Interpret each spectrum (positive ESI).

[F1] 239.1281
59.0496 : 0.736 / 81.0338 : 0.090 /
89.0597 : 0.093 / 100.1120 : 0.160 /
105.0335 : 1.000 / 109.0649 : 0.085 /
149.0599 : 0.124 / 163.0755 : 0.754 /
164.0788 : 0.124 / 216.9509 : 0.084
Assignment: Tentative composition C13H19O4+. Confidence 0.71. Elutes at 223 s.
Peaks:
  59.0496: C3H7O+ (loss of C10H12O3)
  81.0338: C5H5O+ (loss of C8H14O3)
  89.0597: C4H9O2+ (loss of C9H10O2)
  105.0335: C7H5O+ (loss of C6H14O3)
  109.0649: C7H9O+ (loss of C6H10O3)
  149.0599: C9H9O2+ (loss of C4H10O2)
  163.0755: C10H11O2+ (loss of C3H8O2)

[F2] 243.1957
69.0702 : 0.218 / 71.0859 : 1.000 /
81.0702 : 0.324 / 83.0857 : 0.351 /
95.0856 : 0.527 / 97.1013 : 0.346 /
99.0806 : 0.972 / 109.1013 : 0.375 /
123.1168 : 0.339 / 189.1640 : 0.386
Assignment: C14H27O3+; most likely C14H26O3 as [M+H]+. No structure assigned. Confidence 0.90. Elutes at 284 s.
Structure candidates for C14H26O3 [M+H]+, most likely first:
  9-oxotetradecanoic acid, CCCCCC(=O)CCCCCCCC(=O)O 0.41
  something else 0.59
Peaks:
  69.0702: C5H9+ (loss of C9H18O3)
  71.0859: C5H11+ (loss of C9H16O3)
  81.0702: C6H9+ (loss of C8H18O3)
  83.0857: C6H11+ (loss of C8H16O3)
  95.0856: C7H11+ (loss of C7H16O3)
  97.1013: C7H13+ (loss of C7H14O3)
  99.0806: C6H11O+ (loss of C8H16O2)
  109.1013: C8H13+ (loss of C6H14O3)
  123.1168: C9H15+ (loss of C5H12O3)
  189.1640: C14H21+ (loss of 3 H2O)

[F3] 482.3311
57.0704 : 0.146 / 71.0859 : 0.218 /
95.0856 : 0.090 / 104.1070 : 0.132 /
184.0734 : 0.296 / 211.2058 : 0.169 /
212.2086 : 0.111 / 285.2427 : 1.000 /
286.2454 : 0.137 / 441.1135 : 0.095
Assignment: Fragments with one fitting formula: 104.1070 C5H14NO+, 95.0856 C7H11+, 71.0859 C5H11+, 57.0704 C4H9+. Ranked ion formulas (unconfirmed): C27H48NO4S+, score 0.49. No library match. Elutes at 289 s.

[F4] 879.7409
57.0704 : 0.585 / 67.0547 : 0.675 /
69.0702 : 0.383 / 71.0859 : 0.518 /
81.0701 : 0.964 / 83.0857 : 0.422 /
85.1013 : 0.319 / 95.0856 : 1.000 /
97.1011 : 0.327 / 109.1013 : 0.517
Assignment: C55H100NaO6+; most likely C55H100O6 as [M+Na]+. No structure assigned. Likely class: Glycerolipids. Confidence 0.85. Elutes at 488 s.
Peaks:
  57.0704: C4H9+
  67.0547: C5H7+
  69.0702: C5H9+
  71.0859: C5H11+
  81.0701: C6H9+
  83.0857: C6H11+
  85.1013: C6H13+
  95.0856: C7H11+
  97.1011: C7H13+
  109.1013: C8H13+

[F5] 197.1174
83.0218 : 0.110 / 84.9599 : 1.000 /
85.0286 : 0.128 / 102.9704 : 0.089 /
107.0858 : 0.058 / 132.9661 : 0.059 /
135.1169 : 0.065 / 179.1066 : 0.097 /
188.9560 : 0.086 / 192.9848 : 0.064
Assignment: Tentative composition C11H17O3+. Some main peaks are unassigned, so the spectrum may be mixed. Elutes at 12 s.

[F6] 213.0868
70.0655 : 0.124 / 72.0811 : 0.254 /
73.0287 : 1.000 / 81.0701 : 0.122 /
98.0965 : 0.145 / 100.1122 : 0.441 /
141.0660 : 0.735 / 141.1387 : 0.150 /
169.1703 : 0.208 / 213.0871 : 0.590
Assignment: Tentative composition C9H13N2O4+. This scan alone may not settle the call. Confidence 0.69. Elutes at 486 s.
Peaks:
  70.0655: C4H8N+ (loss of C5H5NO4)
  72.0811: C4H10N+ (loss of C5H3NO4)
  73.0287: C3H5O2+ (loss of C6H8N2O2)
  81.0701: C6H9+ (loss of C3H4N2O4)
  98.0965: C6H12N+ (loss of C3HNO4)
  141.0660: C6H9N2O2+ (loss of C3H4O2)
  213.0871: C9H13N2O4+ precursor

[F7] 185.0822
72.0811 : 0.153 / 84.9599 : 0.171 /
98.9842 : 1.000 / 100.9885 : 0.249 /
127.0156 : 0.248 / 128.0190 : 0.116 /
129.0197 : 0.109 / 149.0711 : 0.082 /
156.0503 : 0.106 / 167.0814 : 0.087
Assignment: Precursor loses C4H8 to 129.0197. No confident formula. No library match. Elutes at 154 s.

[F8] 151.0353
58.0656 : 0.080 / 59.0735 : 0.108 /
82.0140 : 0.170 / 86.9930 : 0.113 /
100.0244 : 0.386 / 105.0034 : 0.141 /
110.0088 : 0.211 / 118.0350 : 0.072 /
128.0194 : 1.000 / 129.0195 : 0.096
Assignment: Reads as magnesium adduct ion (MgC5H7N2O2+). This scan alone may not settle the call. Confidence 0.77. Elutes at 372 s.

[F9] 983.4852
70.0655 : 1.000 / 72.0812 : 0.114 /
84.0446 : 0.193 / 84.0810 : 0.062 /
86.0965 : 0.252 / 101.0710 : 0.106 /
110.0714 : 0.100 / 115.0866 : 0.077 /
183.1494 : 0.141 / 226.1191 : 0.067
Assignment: Fragments with one fitting formula: 115.0866 C5H11N2O+, 110.0714 C5H8N3+, 101.0710 C4H9N2O+, 86.0965 C5H12N+, 84.0810 C5H10N+, 84.0446 C4H6NO+, 72.0812 C4H10N+, 70.0655 C4H8N+. Possible markers: 86.0965 (leucine or isoleucine immonium), 84.0446 (glutamate or glutamine fragment), 70.0655 (proline immonium). No confident formula. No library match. Elutes at 249 s.

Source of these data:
Organism: Homo sapiens
MS platform: Q Exactive
Study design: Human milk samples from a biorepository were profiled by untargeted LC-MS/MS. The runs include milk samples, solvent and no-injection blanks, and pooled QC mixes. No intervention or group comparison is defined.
Material: human milk
Repository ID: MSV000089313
